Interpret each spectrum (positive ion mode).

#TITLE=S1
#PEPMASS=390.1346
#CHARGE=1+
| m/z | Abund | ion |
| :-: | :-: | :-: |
| 56.050 | 43 | C3H6N+ |
| 61.011 | 15 | C2H5S+ |
| 63.904 | 4 |  |
| 68.892 | 4 |  |
| 72.081 | 6 | C4H10N+ |
| 80.050 | 3 |  |
| 83.061 | 11 | C4H7N2+ |
| 84.045 | 100 | C4H6NO+ |
| 84.081 | 4 | C5H10N+ |
| 86.097 | 21 | C5H12N+ |
| 101.072 | 4 |  |
| 102.055 | 31 | C4H8NO2+ |
| 104.053 | 12 | C4H10NS+ |
| 122.060 | 7 | C7H8NO+ |
| 129.066 | 8 | C5H9N2O2+ |
| 129.101 | 4 | C6H13N2O+ |
| 130.050 | 28 | C5H8NO3+ |
| 132.102 | 12 | C6H14NO2+ |
| 148.061 | 88 | C5H10NO4+ |
| 167.082 | 83 | C8H11N2O2+ |
| 215.085 | 22 | C9H15N2O2S+ |
| 243.080 | 11 | C10H15N2O3S+ |
| 371.192 | 4 |  |
//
Composition C15H24N3O7S+; not identified further. This scan alone may not settle the call. Confidence 0.94. RT = 3.2 min.
Structure candidates, most likely first: Glu-Met-Glu, CSCCC(NC(=O)C(N)CCC(=O)O)C(=O)NC(CCC(=O)O)C(=O)O as [M+H-H2O]+: 0.19; CSCCC(NC(=O)C1CCC(=O)N1)C(=O)NC(CCC(=O)O)C(=O)O as [M+H]+ (in silico): 0.11; none of these: 0.70

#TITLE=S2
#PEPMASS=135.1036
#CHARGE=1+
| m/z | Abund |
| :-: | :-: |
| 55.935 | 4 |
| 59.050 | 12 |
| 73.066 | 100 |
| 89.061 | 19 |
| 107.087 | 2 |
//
Neutral losses: C2H6O to 89.061. Small ions: 89.061 C4H9O2+, 73.066 C4H9O+, 59.050 C3H7O+. Often a marker: 89.061 (polyethylene glycol unit); isomers are possible. RT = 3.3 min

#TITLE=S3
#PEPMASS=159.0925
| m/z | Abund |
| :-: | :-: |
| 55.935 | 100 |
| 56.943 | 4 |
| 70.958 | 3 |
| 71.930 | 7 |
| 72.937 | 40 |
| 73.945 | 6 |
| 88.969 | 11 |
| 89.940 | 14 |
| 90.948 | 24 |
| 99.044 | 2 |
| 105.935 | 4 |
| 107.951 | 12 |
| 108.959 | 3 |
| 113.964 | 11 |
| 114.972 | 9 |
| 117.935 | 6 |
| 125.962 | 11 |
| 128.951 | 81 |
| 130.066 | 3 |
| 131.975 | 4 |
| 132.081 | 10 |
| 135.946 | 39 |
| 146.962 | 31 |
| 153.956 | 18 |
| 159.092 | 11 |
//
Likely inorganic or metal-containing ion. Confidence 0.80. RT = 3.2 min

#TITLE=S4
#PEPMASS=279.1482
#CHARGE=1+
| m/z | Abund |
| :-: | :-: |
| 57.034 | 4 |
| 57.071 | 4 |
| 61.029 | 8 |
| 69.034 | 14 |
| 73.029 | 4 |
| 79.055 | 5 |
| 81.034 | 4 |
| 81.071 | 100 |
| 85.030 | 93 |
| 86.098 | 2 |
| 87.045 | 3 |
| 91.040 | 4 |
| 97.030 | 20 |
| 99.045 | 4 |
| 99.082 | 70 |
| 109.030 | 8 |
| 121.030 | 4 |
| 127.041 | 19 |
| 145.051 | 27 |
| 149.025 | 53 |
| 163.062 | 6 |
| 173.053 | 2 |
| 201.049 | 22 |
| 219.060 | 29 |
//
Small ions: 99.082 C6H11O+, 85.030 C4H5O2+, 81.071 C6H9+, 79.055 C6H7+, 69.034 C4H5O+, 61.029 C2H5O2+. RT = 3.3 min

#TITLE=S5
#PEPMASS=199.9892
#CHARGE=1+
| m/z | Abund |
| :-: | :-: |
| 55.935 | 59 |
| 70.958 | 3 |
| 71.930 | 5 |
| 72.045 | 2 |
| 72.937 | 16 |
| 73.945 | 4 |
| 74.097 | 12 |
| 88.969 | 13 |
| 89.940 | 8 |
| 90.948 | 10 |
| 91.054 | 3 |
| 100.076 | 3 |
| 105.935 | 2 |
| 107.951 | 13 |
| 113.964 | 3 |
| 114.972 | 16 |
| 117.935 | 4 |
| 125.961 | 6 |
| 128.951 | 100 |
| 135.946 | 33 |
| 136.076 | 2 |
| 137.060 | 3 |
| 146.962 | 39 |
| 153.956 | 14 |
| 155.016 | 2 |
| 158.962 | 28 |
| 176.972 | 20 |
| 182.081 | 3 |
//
Likely inorganic or metal-containing ion. Confidence 0.80. RT = 3.2 min

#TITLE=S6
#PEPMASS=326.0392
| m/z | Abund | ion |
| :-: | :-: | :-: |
| 70.065 | 100 | C4H8N+ |
| 81.070 | 4 |  |
| 84.045 | 4 |  |
| 86.097 | 18 |  |
| 98.060 | 4 | C5H8NO+ |
| 106.024 | 2 |  |
| 107.049 | 5 | C7H7O+ |
| 116.071 | 18 |  |
| 120.082 | 4 | C8H10N+ |
| 127.076 | 3 |  |
| 150.941 | 3 |  |
| 162.012 | 5 | C7H4N3S+ |
| 183.150 | 9 |  |
| 188.016 | 7 |  |
| 190.007 | 3 |  |
| 197.949 | 3 |  |
| 201.088 | 3 |  |
| 211.145 | 26 |  |
| 213.124 | 57 |  |
| 216.009 | 3 |  |
| 220.029 | 3 |  |
| 232.029 | 9 | C9H6N5OS+ |
| 233.037 | 36 |  |
| 246.045 | 30 | C10H8N5OS+ |
| 252.003 | 3 |  |
| 260.024 | 9 | C10H6N5O2S+ |
| 261.032 | 21 |  |
| 264.002 | 5 | C9H6N5OS2+ from *c1sc2nc3nc(N)[nH]c(=O)c3nc2c1SC |
| 265.010 | 3 |  |
| 279.026 | 4 |  |
| 279.996 | 15 | C9H6N5O2S2+ |
| 295.018 | 5 |  |
| 308.028 | 28 | C11H10N5O2S2+ |
| 326.038 | 74 | C11H12N5O3S2+ (precursor) |
//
Likely Urothion, CSc1c(C(O)CO)sc2nc3nc(N)[nH]c(=O)c3nc12 (C11H11N5O3S2, [M+H]+). Confidence 0.70. RT = 3.2 min.
Structure candidates for C11H11N5O3S2 [M+H]+, most likely first: Urothion, CSc1c(C(O)CO)sc2nc3nc(N)[nH]c(=O)c3nc12: 0.70; none of these: 0.30

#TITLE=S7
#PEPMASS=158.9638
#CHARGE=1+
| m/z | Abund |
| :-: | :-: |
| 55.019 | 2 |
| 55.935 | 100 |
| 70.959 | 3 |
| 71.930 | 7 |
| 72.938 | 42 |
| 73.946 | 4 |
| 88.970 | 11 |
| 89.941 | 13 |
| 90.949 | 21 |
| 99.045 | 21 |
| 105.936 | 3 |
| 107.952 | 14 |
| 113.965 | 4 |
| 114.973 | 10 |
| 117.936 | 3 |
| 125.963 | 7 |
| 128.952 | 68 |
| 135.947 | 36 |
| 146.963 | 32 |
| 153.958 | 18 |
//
Likely inorganic or metal-containing ion. Confidence 0.80. RT = 3.3 min

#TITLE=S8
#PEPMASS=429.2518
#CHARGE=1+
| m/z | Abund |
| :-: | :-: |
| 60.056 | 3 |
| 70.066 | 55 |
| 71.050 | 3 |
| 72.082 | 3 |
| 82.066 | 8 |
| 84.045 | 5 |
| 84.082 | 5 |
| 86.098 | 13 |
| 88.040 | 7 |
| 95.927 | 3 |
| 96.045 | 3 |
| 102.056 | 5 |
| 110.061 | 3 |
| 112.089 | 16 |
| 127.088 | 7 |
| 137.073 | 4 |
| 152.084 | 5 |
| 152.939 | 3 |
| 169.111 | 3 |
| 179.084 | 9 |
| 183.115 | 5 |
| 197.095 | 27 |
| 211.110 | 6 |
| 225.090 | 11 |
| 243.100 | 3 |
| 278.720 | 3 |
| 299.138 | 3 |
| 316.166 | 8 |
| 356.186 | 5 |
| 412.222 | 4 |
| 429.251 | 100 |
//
Small ions: 102.056 C4H8NO2+, 88.040 C3H6NO2+, 86.098 C5H12N+, 84.082 C5H10N+, 84.045 C4H6NO+, 82.066 C5H8N+, 72.082 C4H10N+, 71.050 C4H7O+, 70.066 C4H8N+. Often a marker: 86.098 (leucine or isoleucine immonium), 70.066 (proline immonium); isomers are possible. RT = 3.3 min

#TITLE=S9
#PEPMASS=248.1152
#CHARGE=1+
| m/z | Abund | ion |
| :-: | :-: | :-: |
| 96.069 | 1 |  |
| 166.073 | 1 |  |
| 189.102 | 2 |  |
| 202.073 | 6 | C9H8N5O+ |
| 203.081 | 1 |  |
| 214.073 | 4 | C10H8N5O+ |
| 215.081 | 15 |  |
| 216.088 | 1 |  |
| 217.096 | 9 |  |
| 218.105 | 4 | C10H12N5O+ |
| 230.104 | 25 | C11H12N5O+ |
| 248.115 | 100 | C11H14N5O2+ (precursor) |
//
Likely formula C11H13N5O2 ([M+H]+, ion C11H14N5O2+). Confidence 0.77. RT = 3.1 min.
Structure candidates for C11H13N5O2 [M+H]+, most likely first: CC(CO)c1cn2c3nc[nH]c3c(=O)n(C)c2n1 (in silico): 0.17; none of these: 0.83

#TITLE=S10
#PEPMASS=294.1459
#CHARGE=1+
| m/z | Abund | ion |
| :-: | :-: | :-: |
| 56.050 | 8 | C3H6N+ |
| 70.066 | 6 | C4H8N+ |
| 72.081 | 4 | C4H10N+ |
| 83.061 | 72 | C4H7N2+ |
| 84.045 | 62 | C4H6NO+ |
| 84.081 | 7 | C5H10N+ |
| 86.003 | 4 |  |
| 86.097 | 8 | C5H12N+ |
| 101.071 | 8 | C4H9N2O+ |
| 120.081 | 100 | C8H10N+ |
| 130.066 | 15 | C9H8N+ |
| 166.087 | 31 | C9H12NO2+ |
| 186.091 | 6 | C12H12NO+ |
| 231.113 | 22 | C13H15N2O2+ |
| 238.225 | 4 |  |
| 245.241 | 6 |  |
| 261.024 | 5 |  |
| 262.268 | 4 |  |
| 276.135 | 60 | C14H18N3O3+ |
| 277.119 | 41 | C14H17N2O4+ |
//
Tentatively Gln-Phe, NC(=O)CCC(N)C(=O)NC(Cc1ccccc1)C(=O)O or a related isomer (C14H19N3O4, [M+H]+). Confidence 0.69. RT = 3.1 min.
Structure candidates for C14H19N3O4 [M+H]+, most likely first: Gln-Phe, NC(=O)CCC(N)C(=O)NC(Cc1ccccc1)C(=O)O: 0.69; none of these: 0.31

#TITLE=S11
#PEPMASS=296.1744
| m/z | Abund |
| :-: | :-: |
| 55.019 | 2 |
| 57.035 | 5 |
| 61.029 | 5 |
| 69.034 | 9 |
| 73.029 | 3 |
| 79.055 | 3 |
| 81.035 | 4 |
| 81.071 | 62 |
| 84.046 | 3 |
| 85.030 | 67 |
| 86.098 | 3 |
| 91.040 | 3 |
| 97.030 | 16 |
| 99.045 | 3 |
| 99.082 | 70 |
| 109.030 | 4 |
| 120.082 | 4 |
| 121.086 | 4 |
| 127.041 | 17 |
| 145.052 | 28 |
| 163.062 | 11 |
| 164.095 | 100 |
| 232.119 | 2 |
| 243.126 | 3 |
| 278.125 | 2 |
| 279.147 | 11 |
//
Neutral losses: NH3 to 279.147. Small ions: 99.082 C6H11O+, 85.030 C4H5O2+, 81.071 C6H9+, 69.034 C4H5O+, 61.029 C2H5O2+. RT = 3.3 min

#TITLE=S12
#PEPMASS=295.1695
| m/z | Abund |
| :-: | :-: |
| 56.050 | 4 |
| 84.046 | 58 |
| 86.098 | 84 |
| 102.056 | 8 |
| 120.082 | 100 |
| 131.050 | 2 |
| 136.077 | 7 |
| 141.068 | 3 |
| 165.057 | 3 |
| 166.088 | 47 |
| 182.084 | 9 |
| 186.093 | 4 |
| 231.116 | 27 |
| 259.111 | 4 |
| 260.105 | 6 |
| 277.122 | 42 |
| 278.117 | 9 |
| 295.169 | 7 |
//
Small ions: 102.056 C4H8NO2+, 86.098 C5H12N+, 84.046 C4H6NO+. Often a marker: 86.098 (leucine or isoleucine immonium), 84.046 (glutamate or glutamine fragment); isomers are possible. RT = 3.3 min

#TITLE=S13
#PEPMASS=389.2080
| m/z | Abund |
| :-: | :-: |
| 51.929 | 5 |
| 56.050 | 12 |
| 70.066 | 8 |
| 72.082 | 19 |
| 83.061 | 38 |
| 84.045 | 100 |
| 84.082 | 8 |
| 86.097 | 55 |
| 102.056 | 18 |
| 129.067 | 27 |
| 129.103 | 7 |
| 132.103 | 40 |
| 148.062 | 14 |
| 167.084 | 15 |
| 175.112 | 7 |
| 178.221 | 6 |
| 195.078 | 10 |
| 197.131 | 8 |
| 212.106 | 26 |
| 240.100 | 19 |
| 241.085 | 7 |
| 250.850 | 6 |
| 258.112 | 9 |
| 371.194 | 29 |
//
Ranked ion formulas (unconfirmed): C21H29N2O5+ (score 0.73, explains 91%). If right, neutral C21H28N2O5, [M+H]+. Assuming C21H29N2O5+: main product ions: 371.194 C21H27N2O4+, 258.112 C15H16NO3+, 241.085 C15H13O3+, 240.100 C15H14NO2+, 212.106 C14H14NO+, 197.131 C15H17+, 195.078 C9H11N2O3+, 175.112 C12H15O+, 132.103 C6H14NO2+, 129.103 C6H13N2O+, 129.067 C5H9N2O2+, 86.097 C5H12N+, 84.082 C5H10N+, 84.045 C4H6NO+, 83.061 C4H7N2+, 72.082 C4H10N+, 70.066 C4H8N+, 56.050 C3H6N+. RT = 3.3 min

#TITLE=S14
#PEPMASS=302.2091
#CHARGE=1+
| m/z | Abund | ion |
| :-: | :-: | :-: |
| 55.055 | 4 |  |
| 69.070 | 6 | C5H9+ |
| 70.065 | 5 | C4H8N+ |
| 72.081 | 53 | C4H10N+ |
| 84.081 | 4 |  |
| 86.097 | 100 | C5H12N+ |
| 185.165 | 40 | C10H21N2O+ |
| 189.124 | 5 | C8H17N2O3+ |
| 203.140 | 4 | C9H19N2O3+ |
| 213.160 | 28 | C11H21N2O2+ |
//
Tentatively Ile-Val-Ala, CCC(C)C(N)C(=O)NC(C(=O)NC(C)C(=O)O)C(C)C or a related isomer (C14H27N3O4, [M+H]+). Confidence 0.51. RT = 3.2 min.
Structure candidates for C14H27N3O4 [M+H]+, most likely first: Ile-Val-Ala, CCC(C)C(N)C(=O)NC(C(=O)NC(C)C(=O)O)C(C)C: 0.24; Val-Ile-Ala, CCC(C)C(NC(=O)C(N)C(C)C)C(=O)NC(C)C(=O)O: 0.04; Leu-Val-Ala, CC(C)CC(N)C(=O)NC(C(=O)NC(C)C(=O)O)C(C)C: 0.03; none of these: 0.69

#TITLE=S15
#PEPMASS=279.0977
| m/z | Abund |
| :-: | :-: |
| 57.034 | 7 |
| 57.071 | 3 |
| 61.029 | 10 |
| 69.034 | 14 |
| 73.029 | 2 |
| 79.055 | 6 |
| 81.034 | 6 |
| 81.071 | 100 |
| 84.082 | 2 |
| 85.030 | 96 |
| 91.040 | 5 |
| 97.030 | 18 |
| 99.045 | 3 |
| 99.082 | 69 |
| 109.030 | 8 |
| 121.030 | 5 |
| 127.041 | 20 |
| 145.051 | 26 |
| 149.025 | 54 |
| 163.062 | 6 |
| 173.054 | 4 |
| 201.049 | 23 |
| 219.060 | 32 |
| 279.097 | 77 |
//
Neutral losses: C6H6 to 201.049. Ranked ion formulas (unconfirmed): C13H15N2O5+ (score 0.76, explains 86%). If right, neutral C13H14N2O5, [M+H]+. Assuming C13H15N2O5+: main product ions: 201.049 C7H9N2O5+, 99.082 C6H11O+, 97.030 C5H5O2+, 91.040 C3H7O3+, 85.030 C4H5O2+, 81.071 C6H9+, 81.034 C5H5O+, 79.055 C6H7+, 69.034 C4H5O+, 61.029 C2H5O2+, 57.034 C3H5O+. RT = 3.3 min

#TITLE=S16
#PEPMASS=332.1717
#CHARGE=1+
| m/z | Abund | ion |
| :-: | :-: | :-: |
| 55.055 | 4 | C4H7+ |
| 65.899 | 3 |  |
| 69.070 | 7 | C5H9+ |
| 70.065 | 4 |  |
| 72.081 | 36 | C4H10N+ |
| 84.045 | 8 | C4H6NO+ |
| 86.097 | 100 | C5H12N+ |
| 121.102 | 7 | C9H13+ |
| 123.045 | 5 | C7H7O2+ |
| 132.102 | 8 | C6H14NO2+ |
| 139.112 | 8 | C9H15O+ |
| 155.082 | 6 |  |
| 185.165 | 10 |  |
| 199.181 | 17 |  |
| 203.128 | 9 | C10H19O4+ |
| 213.161 | 7 |  |
| 227.176 | 10 |  |
| 259.191 | 15 |  |
//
Best ion formula, uncertain: C15H26NO7+. Another ion of the same compound would help confirm this. Confidence 0.52. RT = 3.2 min

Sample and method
Organism: Mus musculus
Acquired on: Q Exactive
Study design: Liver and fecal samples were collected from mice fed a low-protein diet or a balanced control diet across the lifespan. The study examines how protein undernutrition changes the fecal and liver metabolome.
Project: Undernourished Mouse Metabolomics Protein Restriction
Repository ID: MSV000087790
